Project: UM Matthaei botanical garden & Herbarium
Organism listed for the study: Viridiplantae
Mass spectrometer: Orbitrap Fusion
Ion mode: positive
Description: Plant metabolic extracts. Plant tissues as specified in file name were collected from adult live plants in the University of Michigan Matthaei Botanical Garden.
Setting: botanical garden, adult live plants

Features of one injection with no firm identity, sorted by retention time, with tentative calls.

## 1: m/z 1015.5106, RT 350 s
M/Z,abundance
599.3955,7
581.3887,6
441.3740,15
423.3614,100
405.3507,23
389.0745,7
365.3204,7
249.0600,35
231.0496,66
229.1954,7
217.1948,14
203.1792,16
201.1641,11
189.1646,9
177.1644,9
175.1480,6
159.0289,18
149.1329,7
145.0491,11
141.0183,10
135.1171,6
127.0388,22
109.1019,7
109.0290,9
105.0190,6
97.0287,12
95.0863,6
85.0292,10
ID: Likely formula C50H78O21 ([M+H]+, ion C50H79O21+).
Peak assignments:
- 85.0292 C4H5O2+
- 95.0863 C7H11+
- 97.0287 C5H5O2+
- 105.0190 C3H5O4+
- 109.0290 C6H5O2+
- 109.1019 C8H13+
- 127.0388 C6H7O3+
- 141.0183 C6H5O4+
- 145.0491 C6H9O4+
- 159.0289 C6H7O5+
- 217.1948 C16H25+
- 229.1954 C17H25+
- 231.0496 C9H11O7+
- 249.0600 C9H13O8+
- 365.3204 C27H41+
- 405.3507 C30H45+
- 423.3614 C30H47O+
- 441.3740 C30H49O2+
- 581.3887 C29H57O11+
- 599.3955 C36H55O7+

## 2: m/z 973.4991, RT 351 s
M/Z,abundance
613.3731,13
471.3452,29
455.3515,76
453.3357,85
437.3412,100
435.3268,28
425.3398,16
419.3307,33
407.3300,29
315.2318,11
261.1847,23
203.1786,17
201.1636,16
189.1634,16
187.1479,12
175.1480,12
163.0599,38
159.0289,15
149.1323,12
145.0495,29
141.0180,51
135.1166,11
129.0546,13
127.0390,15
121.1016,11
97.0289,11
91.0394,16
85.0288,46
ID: [M+H]+ of C48H76O20; a weak lead is CC1(C)CCC2(C(=O)OC3OC(CO)C(O)C(O)C3O)CCC3(C)C(=CCC4C5(C)CCC(OC6OC(C(=O)O)C(O)C(O)C6OC6OC(CO)C(O)C(O)C6O)C(C)(CO)C5CCC43C)C2C1 or something close to it.
Peak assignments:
- 85.0288 C4H5O2+
- 91.0394 C3H7O3+
- 97.0289 C5H5O2+
- 121.1016 C9H13+
- 127.0390 C6H7O3+
- 129.0546 C6H9O3+
- 141.0180 C6H5O4+
- 145.0495 C6H9O4+
- 159.0289 C6H7O5+
- 163.0599 C6H11O5+
- 187.1479 C14H19+
- 261.1847 C17H25O2+
- 315.2318 C21H31O2+
- 407.3300 C29H43O+
- 419.3307 C30H43O+
- 425.3398 C29H45O2+
- 435.3268 C30H43O2+
- 437.3412 C30H45O2+
- 453.3357 C30H45O3+
- 455.3515 C30H47O3+
- 471.3452 C30H47O4+
- 613.3731 C36H53O8+

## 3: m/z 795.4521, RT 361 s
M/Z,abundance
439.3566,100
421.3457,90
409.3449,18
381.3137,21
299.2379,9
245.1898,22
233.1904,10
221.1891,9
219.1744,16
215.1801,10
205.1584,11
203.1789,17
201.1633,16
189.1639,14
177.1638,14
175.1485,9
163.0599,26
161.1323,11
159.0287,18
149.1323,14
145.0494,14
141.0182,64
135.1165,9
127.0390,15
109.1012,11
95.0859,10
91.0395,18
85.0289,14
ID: Likely formula C42H66O14 ([M+H]+, ion C42H67O14+).
Peak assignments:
- 85.0289 C4H5O2+
- 91.0395 C3H7O3+
- 95.0859 C7H11+
- 109.1012 C8H13+
- 127.0390 C6H7O3+
- 141.0182 C6H5O4+
- 145.0494 C6H9O4+
- 159.0287 C6H7O5+
- 163.0599 C6H11O5+
- 205.1584 C14H21O+
- 215.1801 C16H23+
- 219.1744 C15H23O+
- 221.1891 C15H25O+
- 233.1904 C16H25O+
- 245.1898 C17H25O+
- 299.2379 C21H31O+
- 381.3137 C27H41O+
- 409.3449 C29H45O+
- 421.3457 C30H45O+
- 439.3566 C30H47O2+
Possible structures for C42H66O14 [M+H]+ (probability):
- CC1(C)CC(=O)C2(C)CCC3(C)C(=CCC4C5(C)CCC(OC6OC(C(=O)O)C(O)C(O)C6OC6OC(CO)C(O)C(O)C6O)C(C)(CO)C5CCC43C)C2C1, p=11%
- other, p=89%

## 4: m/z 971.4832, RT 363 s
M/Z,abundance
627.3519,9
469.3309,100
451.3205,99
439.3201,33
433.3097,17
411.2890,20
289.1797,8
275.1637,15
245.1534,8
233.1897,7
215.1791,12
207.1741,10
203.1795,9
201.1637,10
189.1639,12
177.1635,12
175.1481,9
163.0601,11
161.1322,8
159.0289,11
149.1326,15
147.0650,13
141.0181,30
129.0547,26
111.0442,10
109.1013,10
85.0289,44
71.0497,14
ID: [M+H]+ of C48H74O20; a weak lead is CC1OC(OC2C(OC3C(OC4CCC5(C)C(CCC6(C)C5CC=C5C7CC(C)(C(=O)O)CC(=O)C7(C)CCC56C)C4(C)CO)OC(C(=O)O)C(O)C3O)OC(CO)C(O)C2O)C(O)C(O)C1O or something close to it.
Peak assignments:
- 71.0497 C4H7O+
- 85.0289 C4H5O2+
- 109.1013 C8H13+
- 111.0442 C6H7O2+
- 129.0547 C6H9O3+
- 141.0181 C6H5O4+
- 147.0650 C6H11O4+
- 159.0289 C6H7O5+
- 163.0601 C6H11O5+
- 207.1741 C14H23O+
- 215.1791 C16H23+
- 233.1897 C16H25O+
- 245.1534 C16H21O2+
- 275.1637 C17H23O3+
- 289.1797 C18H25O3+
- 411.2890 C27H39O3+
- 433.3097 C30H41O2+
- 439.3201 C29H43O3+
- 451.3205 C30H43O3+
- 469.3309 C30H45O4+
- 627.3519 C36H51O9+

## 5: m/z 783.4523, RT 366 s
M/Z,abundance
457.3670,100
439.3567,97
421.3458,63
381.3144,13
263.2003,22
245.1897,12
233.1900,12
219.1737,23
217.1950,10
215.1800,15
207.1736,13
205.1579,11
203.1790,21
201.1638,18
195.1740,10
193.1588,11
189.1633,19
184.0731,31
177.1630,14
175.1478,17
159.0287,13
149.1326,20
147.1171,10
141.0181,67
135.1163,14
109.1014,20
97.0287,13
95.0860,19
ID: Fragments with one fitting formula: 147.1171 C11H15+, 109.1014 C8H13+, 97.0287 C5H5O2+, 95.0860 C7H11+.

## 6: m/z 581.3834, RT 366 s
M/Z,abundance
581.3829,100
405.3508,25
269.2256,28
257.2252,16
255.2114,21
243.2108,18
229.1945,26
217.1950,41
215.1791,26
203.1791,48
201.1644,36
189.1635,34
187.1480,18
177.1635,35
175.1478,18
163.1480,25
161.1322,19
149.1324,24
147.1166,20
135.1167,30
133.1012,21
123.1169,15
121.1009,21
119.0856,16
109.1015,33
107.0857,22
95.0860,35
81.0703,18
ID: Ion formula probably C36H53O6+.
Peak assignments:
- 81.0703 C6H9+
- 95.0860 C7H11+
- 107.0857 C8H11+
- 109.1015 C8H13+
- 119.0856 C9H11+
- 121.1009 C9H13+
- 123.1169 C9H15+
- 133.1012 C10H13+
- 147.1166 C11H15+
- 163.1480 C12H19+
- 187.1480 C14H19+
- 215.1791 C16H23+
- 217.1950 C16H25+
- 229.1945 C17H25+
- 243.2108 C18H27+
- 255.2114 C19H27+
- 269.2256 C20H29+
- 405.3508 C30H45+
- 581.3829 precursor

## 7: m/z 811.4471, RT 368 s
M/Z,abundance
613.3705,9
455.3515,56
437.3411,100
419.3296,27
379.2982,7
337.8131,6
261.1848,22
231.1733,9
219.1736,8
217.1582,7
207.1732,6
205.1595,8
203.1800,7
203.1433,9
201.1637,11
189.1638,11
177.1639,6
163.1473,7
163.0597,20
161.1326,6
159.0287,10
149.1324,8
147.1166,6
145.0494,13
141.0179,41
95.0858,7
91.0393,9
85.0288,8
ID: Likely formula C42H66O15 ([M+H]+, ion C42H67O15+).
Peak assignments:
- 85.0288 C4H5O2+
- 91.0393 C3H7O3+
- 95.0858 C7H11+
- 141.0179 C6H5O4+
- 145.0494 C6H9O4+
- 147.1166 C11H15+
- 159.0287 C6H7O5+
- 163.0597 C6H11O5+
- 163.1473 C12H19+
- 203.1433 C14H19O+
- 205.1595 C14H21O+
- 217.1582 C15H21O+
- 219.1736 C15H23O+
- 261.1848 C17H25O2+
- 379.2982 C27H39O+
- 419.3296 C30H43O+
- 437.3411 C30H45O2+
- 455.3515 C30H47O3+
Possible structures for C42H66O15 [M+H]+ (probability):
- Azukisaponin III, CC1(C(=O)O)CCC2(C)CCC3(C)C(=CCC4C5(C)CCC(OC6OC(C(=O)O)C(O)C(O)C6OC6OC(CO)C(O)C(O)C6O)C(C)(CO)C5CCC43C)C2C1, p=12%
- other, p=88%

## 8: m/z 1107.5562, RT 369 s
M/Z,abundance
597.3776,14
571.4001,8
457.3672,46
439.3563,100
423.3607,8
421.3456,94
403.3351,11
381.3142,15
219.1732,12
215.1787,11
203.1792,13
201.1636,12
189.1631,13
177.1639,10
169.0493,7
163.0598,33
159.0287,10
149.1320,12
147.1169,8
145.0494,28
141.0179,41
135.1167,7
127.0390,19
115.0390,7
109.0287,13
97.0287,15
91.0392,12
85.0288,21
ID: [M+H]+ of C53H86O24; a weak lead is CC1(C)CC2C3=CCC4C5(C)CCC(OC6OC(C(=O)O)C(O)C(O)C6OC6OC(CO)C(O)C(O)C6O)C(C)(CO)C5CCC4(C)C3(C)CCC2(C)C(OC2OCC(O)C(O)C2OC2OC(CO)C(O)C(O)C2O)C1O or something close to it.
Peak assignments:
- 85.0288 C4H5O2+
- 91.0392 C3H7O3+
- 97.0287 C5H5O2+
- 109.0287 C6H5O2+
- 115.0390 C5H7O3+
- 127.0390 C6H7O3+
- 141.0179 C6H5O4+
- 145.0494 C6H9O4+
- 147.1169 C11H15+
- 159.0287 C6H7O5+
- 163.0598 C6H11O5+
- 169.0493 C8H9O4+
- 215.1787 C16H23+
- 381.3142 C27H41O+
- 403.3351 C30H43+
- 421.3456 C30H45O+
- 423.3607 C30H47O+
- 439.3563 C30H47O2+
- 457.3672 C30H49O3+
Possible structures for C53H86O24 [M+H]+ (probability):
- Soyasaponin A2, CC1(C)CC2C3=CCC4C5(C)CCC(OC6OC(C(=O)O)C(O)C(O)C6OC6OC(CO)C(O)C(O)C6O)C(C)(CO)C5CCC4(C)C3(C)CCC2(C)C(OC2OCC(O)C(OC3OC(CO)C(O)C(O)C3O)C2O)C1O, p=24%
- CC1(C)CC2C3=CCC4C5(C)CCC(OC6OC(C(=O)O)C(O)C(O)C6OC6OC(CO)C(O)C(O)C6OC6OC(CO)C(O)C(O)C6O)C(C)(CO)C5CCC4(C)C3(C)CCC2(C)C(OC2OCC(O)C(O)C2O)C1O, p=10%
- CC1(C)CC2C3=CCC4C5(C)CCC(OC6OC(C(=O)O)C(O)C(O)C6OC6OC(CO)C(O)C(O)C6O)C(C)(CO)C5CCC4(C)C3(C)CCC2(C)C(OC2OCC(O)C(O)C2OC2OC(CO)C(O)C(O)C2O)C1O, p=9%
- other, p=57%

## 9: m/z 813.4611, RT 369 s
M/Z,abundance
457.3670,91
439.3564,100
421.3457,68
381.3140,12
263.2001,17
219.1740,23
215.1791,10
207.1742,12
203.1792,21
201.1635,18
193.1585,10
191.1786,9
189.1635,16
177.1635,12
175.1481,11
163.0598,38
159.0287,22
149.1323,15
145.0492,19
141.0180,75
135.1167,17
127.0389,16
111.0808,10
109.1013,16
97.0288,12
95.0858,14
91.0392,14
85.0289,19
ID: [M+H]+ of C42H68O15; a weak lead is Kudzusaponin SA1, CC1(C)CC2C3=CCC4C5(C)CCC(OC6OC(C(=O)O)C(O)C(O)C6OC6OC(CO)C(O)C(O)C6O)C(C)(CO)C5CCC4(C)C3(C)CCC2(C)C(O)C1O or something close to it.
Peak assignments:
- 85.0289 C4H5O2+
- 91.0392 C3H7O3+
- 95.0858 C7H11+
- 97.0288 C5H5O2+
- 109.1013 C8H13+
- 111.0808 C7H11O+
- 127.0389 C6H7O3+
- 141.0180 C6H5O4+
- 145.0492 C6H9O4+
- 159.0287 C6H7O5+
- 163.0598 C6H11O5+
- 191.1786 C14H23+
- 193.1585 C13H21O+
- 207.1742 C14H23O+
- 215.1791 C16H23+
- 219.1740 C15H23O+
- 263.2001 C17H27O2+
- 381.3140 C27H41O+
- 421.3457 C30H45O+
- 439.3564 C30H47O2+
- 457.3670 C30H49O3+
Possible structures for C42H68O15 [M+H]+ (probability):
- Kudzusaponin SA1, CC1(C)CC2C3=CCC4C5(C)CCC(OC6OC(C(=O)O)C(O)C(O)C6OC6OC(CO)C(O)C(O)C6O)C(C)(CO)C5CCC4(C)C3(C)CCC2(C)C(O)C1O, p=35%
- CC1(CO)CCC2(CO)C(O)CC3(C)C(=CCC4C5(C)CCC(OC6OC(C(=O)O)C(O)C(OC7OC(CO)C(O)C(O)C7O)C6O)C(C)(C)C5CCC43C)C2C1, p=4%
- CC1(CO)CC(O)C2(C)CCC3(C)C(=CCC4C5(C)CCC(OC6OC(C(=O)O)C(O)C(O)C6OC6OC(CO)C(O)C(O)C6O)C(C)(CO)C5CCC43C)C2C1, p=4%
- other, p=57%

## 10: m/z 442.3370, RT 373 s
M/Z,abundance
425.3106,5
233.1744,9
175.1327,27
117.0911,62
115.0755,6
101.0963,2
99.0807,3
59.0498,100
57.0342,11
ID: [M+NH4]+ of C21H44O8, probably PPG (7), CC(O)COC(C)COC(C)COC(C)COC(C)COC(C)COC(C)CO.
Peak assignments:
- 57.0342 C3H5O+
- 59.0498 C3H7O+
- 115.0755 C6H11O2+
- 117.0911 C6H13O2+
- 175.1327 C9H19O3+
- 233.1744 C12H25O4+
- 425.3106 C21H45O8+ (loss of NH3)
Possible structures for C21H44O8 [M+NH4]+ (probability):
- PPG (7), CC(O)COC(C)COC(C)COC(C)COC(C)COC(C)COC(C)CO, p=86%
- CC(O)COCC(C)OCC(C)OCC(C)OCC(C)OCC(C)OCC(C)O, p=3%
- other, p=11%

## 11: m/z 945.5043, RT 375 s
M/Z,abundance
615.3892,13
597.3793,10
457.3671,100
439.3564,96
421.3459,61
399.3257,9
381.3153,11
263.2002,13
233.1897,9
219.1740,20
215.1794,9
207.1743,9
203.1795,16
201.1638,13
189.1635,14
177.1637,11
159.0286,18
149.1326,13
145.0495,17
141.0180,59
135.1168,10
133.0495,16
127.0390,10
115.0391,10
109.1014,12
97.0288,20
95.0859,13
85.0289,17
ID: Likely formula C47H76O19 ([M+H]+, ion C47H77O19+).
Peak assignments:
- 85.0289 C4H5O2+
- 95.0859 C7H11+
- 97.0288 C5H5O2+
- 109.1014 C8H13+
- 115.0391 C5H7O3+
- 127.0390 C6H7O3+
- 133.0495 C5H9O4+
- 141.0180 C6H5O4+
- 145.0495 C6H9O4+
- 159.0286 C6H7O5+
- 207.1743 C14H23O+
- 215.1794 C16H23+
- 219.1740 C15H23O+
- 233.1897 C16H25O+
- 263.2002 C17H27O2+
- 381.3153 C27H41O+
- 399.3257 C27H43O2+
- 421.3459 C30H45O+
- 439.3564 C30H47O2+
- 457.3671 C30H49O3+
- 597.3793 C36H53O7+
- 615.3892 C36H55O8+
Possible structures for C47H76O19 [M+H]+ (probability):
- Kudzusaponin SA2, CC1(C)CC2C3=CCC4C5(C)CCC(OC6OC(C(=O)O)C(O)C(O)C6OC6OC(CO)C(O)C(O)C6O)C(C)(CO)C5CCC4(C)C3(C)CCC2(C)C(OC2OCC(O)C(O)C2O)C1O, p=25%
- CC1(C)CC2C3=CCC4C5(C)CCC(OC6OC(C(=O)O)C(O)C(O)C6O)C(C)(CO)C5CCC4(C)C3(C)CCC2(C)C(OC2OCC(O)C(OC3OC(CO)C(O)C(O)C3O)C2O)C1O, p=4%
- other, p=71%

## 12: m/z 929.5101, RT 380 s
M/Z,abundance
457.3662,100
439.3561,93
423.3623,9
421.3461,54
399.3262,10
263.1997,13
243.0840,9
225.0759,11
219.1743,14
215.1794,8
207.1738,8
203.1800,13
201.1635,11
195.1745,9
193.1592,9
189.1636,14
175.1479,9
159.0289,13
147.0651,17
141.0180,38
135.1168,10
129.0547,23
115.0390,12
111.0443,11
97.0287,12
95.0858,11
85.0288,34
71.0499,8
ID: Likely formula C47H76O18 ([M+H]+, ion C47H77O18+).
Peak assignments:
- 71.0499 C4H7O+
- 85.0288 C4H5O2+
- 95.0858 C7H11+
- 97.0287 C5H5O2+
- 111.0443 C6H7O2+
- 115.0390 C5H7O3+
- 129.0547 C6H9O3+
- 141.0180 C6H5O4+
- 147.0651 C6H11O4+
- 159.0289 C6H7O5+
- 193.1592 C13H21O+
- 195.1745 C13H23O+
- 207.1738 C14H23O+
- 215.1794 C16H23+
- 219.1743 C15H23O+
- 225.0759 C11H13O5+
- 263.1997 C17H27O2+
- 399.3262 C27H43O2+
- 421.3461 C30H45O+
- 423.3623 C30H47O+
- 439.3561 C30H47O2+
- 457.3662 C30H49O3+
Possible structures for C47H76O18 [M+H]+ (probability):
- CC1OC(OC2C(OC3C(OC4CCC5(C)C(CCC6(C)C5CC=C5C7CC(C)(CO)CC(O)C7(C)CCC56C)C4(C)CO)OC(C(=O)O)C(O)C3O)OCC(O)C2O)C(O)C(O)C1O, p=28%
- CC1OC(OC2C(OC3C(OC4CCC5(C)C(CCC6(C)C5CC=C5C7CC(C)(C)C(O)C(O)C7(C)CCC56C)C4(C)CO)OC(C(=O)O)C(O)C3O)OCC(O)C2O)C(O)C(O)C1O, p=3%
- other, p=69%

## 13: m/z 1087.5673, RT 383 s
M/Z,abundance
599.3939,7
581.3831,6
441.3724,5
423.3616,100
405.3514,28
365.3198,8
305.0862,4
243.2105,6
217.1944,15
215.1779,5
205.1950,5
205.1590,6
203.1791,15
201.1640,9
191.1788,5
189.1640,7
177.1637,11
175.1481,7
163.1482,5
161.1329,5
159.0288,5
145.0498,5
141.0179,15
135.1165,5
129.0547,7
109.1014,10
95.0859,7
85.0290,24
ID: Likely formula C54H88O23 ([M+H-H2O]+, ion C54H87O22+).
Peak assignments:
- 85.0290 C4H5O2+
- 95.0859 C7H11+
- 109.1014 C8H13+
- 129.0547 C6H9O3+
- 141.0179 C6H5O4+
- 145.0498 C6H9O4+
- 159.0288 C6H7O5+
- 163.1482 C12H19+
- 191.1788 C14H23+
- 205.1590 C14H21O+
- 205.1950 C15H25+
- 217.1944 C16H25+
- 243.2105 C18H27+
- 305.0862 C12H17O9+
- 365.3198 C27H41+
- 405.3514 C30H45+
- 423.3616 C30H47O+
- 441.3724 C30H49O2+
- 599.3939 C36H55O7+
Possible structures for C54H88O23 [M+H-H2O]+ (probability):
- Primulic acid, CC1OC(OC2C(OC3CCC4(C)C(CCC5(C)C4CC=C4C6CC(C)(C)CCC6(CO)C(O)CC45C)C3(C)C)OC(C(=O)O)C(OC3OC(COC4OC(CO)C(O)C(O)C4O)C(O)C(O)C3O)C2O)C(O)C(O)C1O, p=20%
- other, p=80%

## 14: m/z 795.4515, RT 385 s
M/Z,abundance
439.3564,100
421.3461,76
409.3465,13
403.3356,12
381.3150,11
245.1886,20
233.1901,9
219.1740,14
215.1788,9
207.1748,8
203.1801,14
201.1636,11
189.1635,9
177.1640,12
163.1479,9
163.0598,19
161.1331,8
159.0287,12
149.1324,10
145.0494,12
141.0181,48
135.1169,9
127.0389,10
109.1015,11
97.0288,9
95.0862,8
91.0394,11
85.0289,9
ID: Likely formula C42H66O14 ([M+H]+, ion C42H67O14+).
Peak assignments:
- 85.0289 C4H5O2+
- 91.0394 C3H7O3+
- 95.0862 C7H11+
- 97.0288 C5H5O2+
- 109.1015 C8H13+
- 127.0389 C6H7O3+
- 141.0181 C6H5O4+
- 145.0494 C6H9O4+
- 159.0287 C6H7O5+
- 163.0598 C6H11O5+
- 163.1479 C12H19+
- 207.1748 C14H23O+
- 215.1788 C16H23+
- 219.1740 C15H23O+
- 233.1901 C16H25O+
- 381.3150 C27H41O+
- 403.3356 C30H43+
- 409.3465 C29H45O+
- 421.3461 C30H45O+
- 439.3564 C30H47O2+
Possible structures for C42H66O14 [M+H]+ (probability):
- CC1(C)CC(=O)C2(C)CCC3(C)C(=CCC4C5(C)CCC(OC6OC(C(=O)O)C(O)C(O)C6OC6OC(CO)C(O)C(O)C6O)C(C)(CO)C5CCC43C)C2C1, p=11%
- other, p=89%

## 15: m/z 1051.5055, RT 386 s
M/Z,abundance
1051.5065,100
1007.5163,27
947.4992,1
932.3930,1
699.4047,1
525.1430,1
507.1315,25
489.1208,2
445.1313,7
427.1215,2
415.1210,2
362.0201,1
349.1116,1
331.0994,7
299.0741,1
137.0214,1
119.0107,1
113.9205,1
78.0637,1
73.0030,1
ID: [M+Na]+ of C51H80O21; a weak lead is Pisumsaponin I, CC1OC(OC2C(OC3C(OC4CCC5(C)C(CCC6(C)C5CC=C5C7CC(C)(C)CC(OC(=O)CC(=O)O)C7(C)CCC56C)C4(C)CO)OC(C(=O)O)C(O)C3O)OC(CO)C(O)C2O)C(O)C(O)C1O or something close to it.
Peak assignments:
- 299.0741 C11H16NaO8+
- 331.0994 C12H20NaO9+
- 415.1210 C16H24NaO11+
- 427.1215 C17H24NaO11+
- 445.1313 C17H26NaO12+
- 489.1208 C18H26NaO14+
- 507.1315 C18H28NaO15+
- 1007.5163 C50H80NaO19+ (loss of CO2)
- 1051.5065 precursor
Possible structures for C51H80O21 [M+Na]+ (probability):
- Pisumsaponin I, CC1OC(OC2C(OC3C(OC4CCC5(C)C(CCC6(C)C5CC=C5C7CC(C)(C)CC(OC(=O)CC(=O)O)C7(C)CCC56C)C4(C)CO)OC(C(=O)O)C(O)C3O)OC(CO)C(O)C2O)C(O)C(O)C1O, p=25%
- 3-(4'O-Malonyl)Rha(1-2)Gal(1-2)GluA-Soyasaponenol B( NMR), CC1OC(OC2C(OC3C(OC4CCC5(C)C(CCC6(C)C5CC=C5C7CC(C)(C)CC(O)C7(C)CCC56C)C4(C)CO)OC(C(=O)O)C(O)C3O)OC(CO)C(O)C2O)C(O)C(O)C1OC(=O)CC(=O)O, p=8%
- CC1OC(OC2CCC3(C)C(CCC4(C)C3C=CC35OCC6(CCC(C)(C)CC63)C(O)CC45C)C2(C)CO)C(OC2OC(COC(=O)CC(=O)O)C(O)C(O)C2O)C(OC2OC(CO)C(O)C(O)C2O)C1O, p=6%
- other, p=61%

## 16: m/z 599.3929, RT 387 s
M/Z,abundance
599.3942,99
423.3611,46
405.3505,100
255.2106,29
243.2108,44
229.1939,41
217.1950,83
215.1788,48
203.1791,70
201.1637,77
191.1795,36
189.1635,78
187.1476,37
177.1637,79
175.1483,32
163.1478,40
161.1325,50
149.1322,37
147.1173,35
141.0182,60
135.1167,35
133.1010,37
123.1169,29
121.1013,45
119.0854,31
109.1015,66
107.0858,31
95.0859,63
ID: [M+H-2H2O]+ of C36H58O9; a weak lead is soyasapogenol B 3-O-beta-glucuronide, CC1(C)CC(O)C2(C)CCC3(C)C(=CCC4C5(C)CCC(OC6OC(C(=O)O)C(O)C(O)C6O)C(C)(CO)C5CCC43C)C2C1 or something close to it.
Peak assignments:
- 95.0859 C7H11+
- 107.0858 C8H11+
- 109.1015 C8H13+
- 119.0854 C9H11+
- 121.1013 C9H13+
- 123.1169 C9H15+
- 133.1010 C10H13+
- 141.0182 C6H5O4+
- 147.1173 C11H15+
- 163.1478 C12H19+
- 187.1476 C14H19+
- 191.1795 C14H23+
- 215.1788 C16H23+
- 217.1950 C16H25+
- 243.2108 C18H27+
- 255.2106 C19H27+
- 405.3505 C30H45+
- 423.3611 C30H47O+
- 599.3942 precursor
Possible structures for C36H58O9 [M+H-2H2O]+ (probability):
- soyasapogenol B 3-O-beta-glucuronide, CC1(C)CC(O)C2(C)CCC3(C)C(=CCC4C5(C)CCC(OC6OC(C(=O)O)C(O)C(O)C6O)C(C)(CO)C5CCC43C)C2C1, p=24%
- other, p=76%

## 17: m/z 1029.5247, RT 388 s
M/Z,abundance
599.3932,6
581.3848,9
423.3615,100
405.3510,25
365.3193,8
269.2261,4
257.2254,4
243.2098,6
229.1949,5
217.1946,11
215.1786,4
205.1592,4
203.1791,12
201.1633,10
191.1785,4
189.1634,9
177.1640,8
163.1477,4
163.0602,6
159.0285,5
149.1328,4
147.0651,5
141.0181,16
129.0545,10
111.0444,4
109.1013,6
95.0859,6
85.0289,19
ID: Likely Pisumsaponin I, CC1OC(OC2C(OC3C(OC4CCC5(C)C(CCC6(C)C5CC=C5C7CC(C)(C)CC(OC(=O)CC(=O)O)C7(C)CCC56C)C4(C)CO)OC(C(=O)O)C(O)C3O)OC(CO)C(O)C2O)C(O)C(O)C1O or a close isomer (C51H80O21, [M+H]+).
Peak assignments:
- 85.0289 C4H5O2+
- 95.0859 C7H11+
- 109.1013 C8H13+
- 129.0545 C6H9O3+
- 141.0181 C6H5O4+
- 147.0651 C6H11O4+
- 159.0285 C6H7O5+
- 163.0602 C6H11O5+
- 215.1786 C16H23+
- 217.1946 C16H25+
- 229.1949 C17H25+
- 243.2098 C18H27+
- 269.2261 C20H29+
- 365.3193 C27H41+
- 405.3510 C30H45+
- 423.3615 C30H47O+
- 581.3848 C36H53O6+
- 599.3932 C36H55O7+
Possible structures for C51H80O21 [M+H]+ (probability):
- Pisumsaponin I, CC1OC(OC2C(OC3C(OC4CCC5(C)C(CCC6(C)C5CC=C5C7CC(C)(C)CC(OC(=O)CC(=O)O)C7(C)CCC56C)C4(C)CO)OC(C(=O)O)C(O)C3O)OC(CO)C(O)C2O)C(O)C(O)C1O, p=8%
- 3-(4'O-Malonyl)Rha(1-2)Gal(1-2)GluA-Soyasaponenol B( NMR), CC1OC(OC2C(OC3C(OC4CCC5(C)C(CCC6(C)C5CC=C5C7CC(C)(C)CC(O)C7(C)CCC56C)C4(C)CO)OC(C(=O)O)C(O)C3O)OC(CO)C(O)C2O)C(O)C(O)C1OC(=O)CC(=O)O, p=6%
- other, p=86%

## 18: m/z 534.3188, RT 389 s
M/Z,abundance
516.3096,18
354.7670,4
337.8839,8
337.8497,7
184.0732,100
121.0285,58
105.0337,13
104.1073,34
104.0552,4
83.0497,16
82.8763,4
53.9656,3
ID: Likely formula C26H48NO8P ([M+H]+, ion C26H49NO8P+). Likely class: Glycerophospholipids.
Peak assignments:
- 83.0497 C5H7O+
- 104.1073 C5H14NO+
- 105.0337 C7H5O+
- 121.0285 C7H5O2+
- 184.0732 C5H15NO4P+
- 516.3096 C26H47NO7P+ (loss of H2O)

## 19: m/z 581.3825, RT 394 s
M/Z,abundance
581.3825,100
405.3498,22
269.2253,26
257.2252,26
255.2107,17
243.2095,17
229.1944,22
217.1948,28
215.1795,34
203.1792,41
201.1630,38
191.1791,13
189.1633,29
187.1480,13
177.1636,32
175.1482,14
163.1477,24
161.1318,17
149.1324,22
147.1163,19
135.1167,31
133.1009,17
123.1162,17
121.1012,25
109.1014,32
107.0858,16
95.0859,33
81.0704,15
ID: Ion formula probably C36H53O6+.
Peak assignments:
- 81.0704 C6H9+
- 95.0859 C7H11+
- 107.0858 C8H11+
- 109.1014 C8H13+
- 121.1012 C9H13+
- 123.1162 C9H15+
- 133.1009 C10H13+
- 147.1163 C11H15+
- 163.1477 C12H19+
- 187.1480 C14H19+
- 191.1791 C14H23+
- 215.1795 C16H23+
- 217.1948 C16H25+
- 229.1944 C17H25+
- 255.2107 C19H27+
- 269.2253 C20H29+
- 581.3825 precursor
